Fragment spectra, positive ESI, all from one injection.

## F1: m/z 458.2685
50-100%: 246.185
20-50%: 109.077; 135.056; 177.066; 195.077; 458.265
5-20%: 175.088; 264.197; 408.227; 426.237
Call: Likely formula C25H35N3O5 ([M+H]+, ion C25H36N3O5+). Estimated probability 0.85. Eluted at 2036 s.
Fragment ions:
  458.265 = C25H36N3O5+ (precursor)
  264.197 = C16H26NO2+ (loss of C9H10N2O3)
  246.185 = C16H24NO+
  195.077 = C9H11N2O3+
  177.066 = C9H9N2O2+
  135.056 = C7H7N2O+
  109.077 = C6H9N2+

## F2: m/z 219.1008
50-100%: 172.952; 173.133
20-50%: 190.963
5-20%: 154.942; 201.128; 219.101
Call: Reads as inorganic or metal-containing ion. This scan alone may not settle the call. Estimated probability 0.78. Eluted at 2023 s.

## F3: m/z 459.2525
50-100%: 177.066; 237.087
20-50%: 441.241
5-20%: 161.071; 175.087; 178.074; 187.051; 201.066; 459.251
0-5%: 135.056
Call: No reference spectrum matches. Ranked ion formulas (unconfirmed): C25H35N2O6+ (91% of fragment height). The first would be C25H34N2O6 as [M+H]+. Assuming C25H35N2O6+: assigned ions: 441.241 C25H33N2O5+, 237.087 C11H13N2O4+, 201.066 C11H9N2O2+, 187.051 C10H7N2O2+, 177.066 C9H9N2O2+, 175.087 C10H11N2O+, 161.071 C9H9N2O+, 135.056 C7H7N2O+. Losses from the precursor: H2O to 441.241. Eluted at 2034 s.

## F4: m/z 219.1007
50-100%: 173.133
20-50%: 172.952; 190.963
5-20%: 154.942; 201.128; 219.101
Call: Reads as inorganic or metal-containing ion. This scan alone may not settle the call. Estimated probability 0.78. Eluted at 2020 s.

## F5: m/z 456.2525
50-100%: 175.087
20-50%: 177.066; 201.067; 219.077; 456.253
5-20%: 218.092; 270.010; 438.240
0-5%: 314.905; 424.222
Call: Tentative composition C25H34N3O5+. Estimated probability 0.80. Eluted at 2020 s.
Fragment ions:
  456.253 = C25H34N3O5+ (precursor)
  438.240 = C25H32N3O4+ (loss of H2O)
  424.222 = C24H30N3O4+ (loss of CH4O)
  219.077 = C11H11N2O3+
  218.092 = C11H12N3O2+
  201.067 = C11H9N2O2+
  177.066 = C9H9N2O2+
  175.087 = C10H11N2O+

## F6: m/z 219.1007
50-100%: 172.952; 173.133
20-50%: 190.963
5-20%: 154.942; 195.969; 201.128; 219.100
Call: Reads as inorganic or metal-containing ion. This scan alone may not settle the call. Estimated probability 0.78. Eluted at 2022 s.

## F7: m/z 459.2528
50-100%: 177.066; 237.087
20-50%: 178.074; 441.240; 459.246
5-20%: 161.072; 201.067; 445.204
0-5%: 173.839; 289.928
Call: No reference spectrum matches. Ranked ion formulas (unconfirmed): C25H35N2O6+ (78% of fragment height). Losses from the precursor: H2O to 441.240. Eluted at 2031 s.

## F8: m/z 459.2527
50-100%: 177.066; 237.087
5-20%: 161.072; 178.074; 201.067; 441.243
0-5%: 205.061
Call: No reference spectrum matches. Ranked ion formulas (unconfirmed): C25H35N2O6+ (92% of fragment height). The first would be C25H34N2O6 as [M+H]+. Assuming C25H35N2O6+: fragment formulas: 237.087 C11H13N2O4+, 205.061 C10H9N2O3+, 201.067 C11H9N2O2+, 177.066 C9H9N2O2+, 161.072 C9H9N2O+. Eluted at 2025 s.

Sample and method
Organism: Streptomyces coelicolor
Acquired on: Diones UltiMate 3000
Study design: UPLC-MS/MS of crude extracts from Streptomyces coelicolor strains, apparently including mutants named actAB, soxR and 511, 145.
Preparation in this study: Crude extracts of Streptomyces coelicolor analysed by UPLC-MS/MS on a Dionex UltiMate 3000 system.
Dataset: Streptomyces data August 2019
